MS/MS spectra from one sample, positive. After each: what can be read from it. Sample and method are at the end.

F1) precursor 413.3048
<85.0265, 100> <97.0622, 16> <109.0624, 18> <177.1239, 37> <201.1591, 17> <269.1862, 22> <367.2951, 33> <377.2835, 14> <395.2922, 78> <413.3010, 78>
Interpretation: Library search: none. No confident formula. Neutral losses: 2 H2O to 377.2835.

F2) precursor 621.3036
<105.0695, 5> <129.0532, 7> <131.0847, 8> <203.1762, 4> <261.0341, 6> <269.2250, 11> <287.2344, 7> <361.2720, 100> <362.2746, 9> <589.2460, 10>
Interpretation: Likely the lipid LPI 20:4 (C29H49O12P, [M+H]+).
Peaks:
  105.0695: C8H9+
  131.0847: C10H11+
  269.2250: C20H29+
  361.2720: C23H37O3+

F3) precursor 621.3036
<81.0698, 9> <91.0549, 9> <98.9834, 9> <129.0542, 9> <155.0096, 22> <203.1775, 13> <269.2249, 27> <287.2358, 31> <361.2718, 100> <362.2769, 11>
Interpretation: A weak lead: LPI 20:4, C29H49O12P, [M+H]+.
Peaks:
  81.0698: C6H9+
  91.0549: C7H7+
  98.9834: H4O4P+
  129.0542: C6H9O3+
  155.0096: C3H8O5P+
  269.2249: C20H29+
  287.2358: C20H31O+
  361.2718: C23H37O3+

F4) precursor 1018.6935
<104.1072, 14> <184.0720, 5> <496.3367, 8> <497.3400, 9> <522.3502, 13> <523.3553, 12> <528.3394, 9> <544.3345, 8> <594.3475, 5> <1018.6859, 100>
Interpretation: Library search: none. No confident formula. Fragments with one fitting formula: 104.1072 C5H14NO+. Commonly read as 104.1072 (choline), though other structures fit.

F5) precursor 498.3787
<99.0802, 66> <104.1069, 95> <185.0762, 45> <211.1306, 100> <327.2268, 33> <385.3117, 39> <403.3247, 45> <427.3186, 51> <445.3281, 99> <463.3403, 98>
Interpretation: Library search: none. No confident formula. Neutral losses: H2O + NH3 to 463.3403. Fragments with one fitting formula: 104.1069 C5H14NO+, 99.0802 C6H11O+. Commonly read as 104.1069 (choline), though other structures fit.

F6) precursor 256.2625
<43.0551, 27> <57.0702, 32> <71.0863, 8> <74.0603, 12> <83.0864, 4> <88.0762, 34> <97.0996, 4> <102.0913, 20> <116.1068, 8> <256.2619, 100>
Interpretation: [M+H]+ of C16H33NO; probably Palmitamide, CCCCCCCCCCCCCCCC(N)=O or a near isomer.
Peaks:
  43.0551: C3H7+
  57.0702: C4H9+
  71.0863: C5H11+
  74.0603: C3H8NO+
  88.0762: C4H10NO+
  102.0913: C5H12NO+
  116.1068: C6H14NO+
  256.2619: C16H34NO+ precursor
Chance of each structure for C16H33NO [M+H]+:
  Palmitamide, CCCCCCCCCCCCCCCC(N)=O (0.84)
  something else (0.16)

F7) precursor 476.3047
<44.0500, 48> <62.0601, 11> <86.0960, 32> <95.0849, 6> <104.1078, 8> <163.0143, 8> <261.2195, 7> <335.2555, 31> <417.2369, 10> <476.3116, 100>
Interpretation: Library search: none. No confident formula. Fragments with one fitting formula: 95.0849 C7H11+, 86.0960 C5H12N+, 62.0601 C2H8NO+, 44.0500 C2H6N+. Commonly read as 86.0960 (leucine or isoleucine immonium), though other structures fit.

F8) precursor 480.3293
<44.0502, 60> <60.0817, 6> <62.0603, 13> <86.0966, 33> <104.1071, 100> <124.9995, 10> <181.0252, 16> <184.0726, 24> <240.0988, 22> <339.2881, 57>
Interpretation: Ion formula probably C27H46NO6+. The call may need more than this one scan.
Peaks:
  44.0502: C2H6N+
  62.0603: C2H8NO+
  86.0966: C5H12N+
  104.1071: C5H14NO+
  184.0726: C9H12O4+•
  240.0988: C12H16O5+•
  339.2881: C21H39O3+

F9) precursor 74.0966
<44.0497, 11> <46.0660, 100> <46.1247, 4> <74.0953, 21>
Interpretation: Composition C4H12N+; not identified further. Possibly formed in the source.

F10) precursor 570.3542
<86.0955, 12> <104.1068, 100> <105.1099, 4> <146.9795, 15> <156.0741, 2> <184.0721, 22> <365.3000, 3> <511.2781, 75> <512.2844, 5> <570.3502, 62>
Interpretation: A weak lead: LPC 20:2, C28H54NO7P, [M+Na]+.
Peaks:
  86.0955: C5H12N+
  104.1068: C5H14NO+
  511.2781: C25H45NaO7P+
  570.3502: C28H54NNaO7P+ precursor

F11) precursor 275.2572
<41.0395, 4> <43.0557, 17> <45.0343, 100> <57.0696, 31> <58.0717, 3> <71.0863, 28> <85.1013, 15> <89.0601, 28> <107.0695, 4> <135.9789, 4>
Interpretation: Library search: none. No confident formula. Fragments with one fitting formula: 89.0601 C4H9O2+, 85.1013 C6H13+, 57.0696 C4H9+. Commonly read as 89.0601 (polyethylene glycol unit), though other structures fit.

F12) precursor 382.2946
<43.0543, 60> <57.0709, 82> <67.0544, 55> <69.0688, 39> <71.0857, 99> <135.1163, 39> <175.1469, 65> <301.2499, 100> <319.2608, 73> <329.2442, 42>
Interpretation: Ion formula probably C22H40NO4+.

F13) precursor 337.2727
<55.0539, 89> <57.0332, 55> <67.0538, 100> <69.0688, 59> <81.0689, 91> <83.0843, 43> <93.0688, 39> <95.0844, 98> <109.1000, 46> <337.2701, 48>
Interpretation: A weak lead: MG 18:2, C21H38O4, [M+H-H2O]+.
Peaks:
  55.0539: C4H7+
  57.0332: C3H5O+
  67.0538: C5H7+
  69.0688: C5H9+
  81.0689: C6H9+
  93.0688: C7H9+
  95.0844: C7H11+
  109.1000: C8H13+
  337.2701: C21H37O3+ precursor

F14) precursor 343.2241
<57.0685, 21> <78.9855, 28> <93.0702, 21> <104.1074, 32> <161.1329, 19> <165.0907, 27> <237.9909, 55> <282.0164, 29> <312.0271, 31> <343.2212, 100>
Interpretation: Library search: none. No confident formula. Fragments with one fitting formula: 104.1074 C5H14NO+, 93.0702 C7H9+. Commonly read as 104.1074 (choline), though other structures fit.

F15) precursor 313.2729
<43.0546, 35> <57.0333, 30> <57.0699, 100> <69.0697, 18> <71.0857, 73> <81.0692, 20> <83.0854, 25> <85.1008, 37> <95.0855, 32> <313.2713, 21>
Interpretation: Likely the lipid MG 16:0 (C19H38O4, [M+H-H2O]+).
Peaks:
  43.0546: C3H7+
  57.0333: C3H5O+
  57.0699: C4H9+
  69.0697: C5H9+
  71.0857: C5H11+
  81.0692: C6H9+
  83.0854: C6H11+
  85.1008: C6H13+
  95.0855: C7H11+
  313.2713: C19H37O3+ precursor

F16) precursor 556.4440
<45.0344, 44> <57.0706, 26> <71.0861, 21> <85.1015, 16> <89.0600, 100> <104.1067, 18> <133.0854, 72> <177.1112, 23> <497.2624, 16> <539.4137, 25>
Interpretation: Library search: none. No confident formula. Fragments with one fitting formula: 133.0854 C6H13O3+, 104.1067 C5H14NO+, 89.0600 C4H9O2+, 85.1015 C6H13+. Commonly read as 133.0854 (polyethylene glycol unit), 104.1067 (choline), 89.0600 (polyethylene glycol unit), though other structures fit.

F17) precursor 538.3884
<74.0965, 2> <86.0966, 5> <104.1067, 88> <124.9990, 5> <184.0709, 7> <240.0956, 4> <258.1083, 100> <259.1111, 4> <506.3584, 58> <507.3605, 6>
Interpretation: Composition C27H57NO7P+; not identified further.
Peaks:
  86.0966: C5H12N+
  104.1067: C5H14NO+
  124.9990: C2H6O4P+
  506.3584: C26H53NO6P+

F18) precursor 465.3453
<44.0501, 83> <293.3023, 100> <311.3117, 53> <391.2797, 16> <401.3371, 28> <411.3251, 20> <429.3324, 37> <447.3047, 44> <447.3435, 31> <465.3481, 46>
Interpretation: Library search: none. No confident formula.

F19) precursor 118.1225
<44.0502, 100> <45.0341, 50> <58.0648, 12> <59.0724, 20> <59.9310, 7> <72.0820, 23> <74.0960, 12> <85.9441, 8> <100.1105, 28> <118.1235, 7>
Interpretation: [M+H]+ of C6H15NO; best candidate, uncertain: N,N-Diethylethanolamine, CCN(CC)CCO. The call may need more than this one scan.
Peaks:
  44.0502: C2H6N+
  45.0341: C2H5O+
  58.0648: C3H8N+
  74.0960: C4H12N+
  118.1235: C6H16NO+ precursor
Chance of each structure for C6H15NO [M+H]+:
  N,N-Diethylethanolamine, CCN(CC)CCO (0.55)
  something else (0.45)

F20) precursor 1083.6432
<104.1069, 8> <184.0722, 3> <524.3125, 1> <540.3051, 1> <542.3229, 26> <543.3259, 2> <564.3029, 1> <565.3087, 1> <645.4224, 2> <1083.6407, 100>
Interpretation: Ion formula probably C56H97N2O14P2+.

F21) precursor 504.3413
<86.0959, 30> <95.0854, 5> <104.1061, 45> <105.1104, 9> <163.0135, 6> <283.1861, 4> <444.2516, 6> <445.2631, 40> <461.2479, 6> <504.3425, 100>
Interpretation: A weak lead: LPC O-16:0, C24H52NO6P, [M+Na]+.
Peaks:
  86.0959: C5H12N+
  95.0854: C7H11+
  104.1061: C5H14NO+
  163.0135: C3H9NaO4P+
  504.3425: C24H52NNaO6P+ precursor

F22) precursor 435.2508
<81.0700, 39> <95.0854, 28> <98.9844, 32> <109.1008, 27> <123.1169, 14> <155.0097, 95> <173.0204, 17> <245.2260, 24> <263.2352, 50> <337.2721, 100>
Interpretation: A weak lead: LPA 18:2, C21H39O7P, [M+H]+.
Peaks:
  81.0700: C6H9+
  95.0854: C7H11+
  98.9844: H4O4P+
  109.1008: C8H13+
  123.1169: C9H15+
  155.0097: C3H8O5P+
  173.0204: C3H10O6P+
  245.2260: C18H29+
  337.2721: C21H37O3+

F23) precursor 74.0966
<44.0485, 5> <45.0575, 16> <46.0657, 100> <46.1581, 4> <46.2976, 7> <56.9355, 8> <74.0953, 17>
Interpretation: Composition C4H12N+; not identified further. Possibly formed in the source.
Peaks:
  44.0485: C2H6N+
  46.0657: C2H8N+

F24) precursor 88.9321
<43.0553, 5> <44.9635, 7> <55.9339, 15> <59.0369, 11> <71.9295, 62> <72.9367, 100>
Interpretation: Reads as inorganic or metal-containing ion.

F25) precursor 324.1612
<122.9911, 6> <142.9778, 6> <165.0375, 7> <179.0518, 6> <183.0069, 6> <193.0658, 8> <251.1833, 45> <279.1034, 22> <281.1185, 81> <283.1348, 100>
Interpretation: Probably not a sample metabolite as such: iron adduct ion, FeC16H30NO2+.

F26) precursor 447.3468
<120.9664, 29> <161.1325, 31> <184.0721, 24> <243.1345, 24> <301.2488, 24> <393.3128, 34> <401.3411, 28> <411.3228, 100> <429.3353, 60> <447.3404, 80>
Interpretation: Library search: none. No confident formula. Neutral losses: H2O to 429.3353, CH2O2 to 401.3411. Fragments with one fitting formula: 161.1325 C12H17+.

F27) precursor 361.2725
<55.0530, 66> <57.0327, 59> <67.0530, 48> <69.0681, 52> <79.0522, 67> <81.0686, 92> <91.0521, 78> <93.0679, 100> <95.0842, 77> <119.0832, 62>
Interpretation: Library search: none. No confident formula. Fragments with one fitting formula: 57.0327 C3H5O+.

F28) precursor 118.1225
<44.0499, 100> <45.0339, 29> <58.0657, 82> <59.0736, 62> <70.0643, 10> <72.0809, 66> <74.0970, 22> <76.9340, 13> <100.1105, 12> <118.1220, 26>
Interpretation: Likely N,N-Diethylethanolamine, CCN(CC)CCO (C6H15NO, [M+H]+).
Peaks:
  44.0499: C2H6N+
  45.0339: C2H5O+
  58.0657: C3H8N+
  70.0643: C4H8N+
  72.0809: C4H10N+
  74.0970: C4H12N+
  118.1220: C6H16NO+ precursor
Chance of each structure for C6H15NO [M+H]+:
  N,N-Diethylethanolamine, CCN(CC)CCO (0.79)
  something else (0.21)

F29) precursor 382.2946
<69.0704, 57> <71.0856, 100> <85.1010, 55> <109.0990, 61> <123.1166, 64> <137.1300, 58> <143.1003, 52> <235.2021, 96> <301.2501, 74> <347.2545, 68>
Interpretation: Composition C22H40NO4+; not identified further.

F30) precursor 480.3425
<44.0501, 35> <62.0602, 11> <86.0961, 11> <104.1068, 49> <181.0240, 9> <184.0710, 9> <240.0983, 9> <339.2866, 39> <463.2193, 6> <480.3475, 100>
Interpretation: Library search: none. No confident formula. Fragments with one fitting formula: 104.1068 C5H14NO+, 86.0961 C5H12N+, 62.0602 C2H8NO+. Commonly read as 104.1068 (choline), though other structures fit.

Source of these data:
Organism: Homo sapiens
Acquired on: 6545 Q-TOF LC/MS
Study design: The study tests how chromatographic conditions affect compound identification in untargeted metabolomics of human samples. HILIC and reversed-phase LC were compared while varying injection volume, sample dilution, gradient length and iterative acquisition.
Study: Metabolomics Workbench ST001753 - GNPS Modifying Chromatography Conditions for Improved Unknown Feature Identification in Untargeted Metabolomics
Keywords: GNPS
MassIVE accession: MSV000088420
